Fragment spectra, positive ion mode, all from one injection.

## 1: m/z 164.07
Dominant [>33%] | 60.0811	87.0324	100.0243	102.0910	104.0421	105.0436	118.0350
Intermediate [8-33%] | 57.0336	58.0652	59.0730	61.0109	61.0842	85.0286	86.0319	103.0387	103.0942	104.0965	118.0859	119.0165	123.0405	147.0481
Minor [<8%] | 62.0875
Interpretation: Fragments with one fitting formula: 102.0910 C5H12NO+, 85.0286 C4H5O2+, 60.0811 C3H10N+, 58.0652 C3H8N+, 57.0336 C3H5O+. No confident formula. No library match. Eluted at 11.0 min.

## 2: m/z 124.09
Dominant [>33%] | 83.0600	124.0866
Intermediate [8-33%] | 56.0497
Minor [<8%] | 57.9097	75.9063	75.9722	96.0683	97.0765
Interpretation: No confident formula. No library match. Eluted at 11.1 min.

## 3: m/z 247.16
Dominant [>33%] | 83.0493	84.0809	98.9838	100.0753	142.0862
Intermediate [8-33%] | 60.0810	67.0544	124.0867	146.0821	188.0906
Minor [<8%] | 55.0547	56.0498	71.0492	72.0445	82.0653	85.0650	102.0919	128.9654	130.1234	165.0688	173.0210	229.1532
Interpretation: Fragments with one fitting formula: 100.0753 C5H10NO+, 84.0809 C5H10N+, 82.0653 C5H8N+, 60.0810 C3H10N+, 56.0498 C3H6N+. No confident formula. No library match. Eluted at 11.1 min.

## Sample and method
Organism: Homo sapiens
Acquired on: Q Exactive
Preparation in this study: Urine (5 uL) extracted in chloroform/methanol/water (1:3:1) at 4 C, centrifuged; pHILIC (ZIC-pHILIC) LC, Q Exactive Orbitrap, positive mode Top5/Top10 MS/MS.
Run details: method: pHILIC, Q Exactive, positive mode MS/MS; material: urine; clinical group: resistant hypertension patients; smoking: Smoker; extract: chloroform/methanol/water (1:3:1)
Study: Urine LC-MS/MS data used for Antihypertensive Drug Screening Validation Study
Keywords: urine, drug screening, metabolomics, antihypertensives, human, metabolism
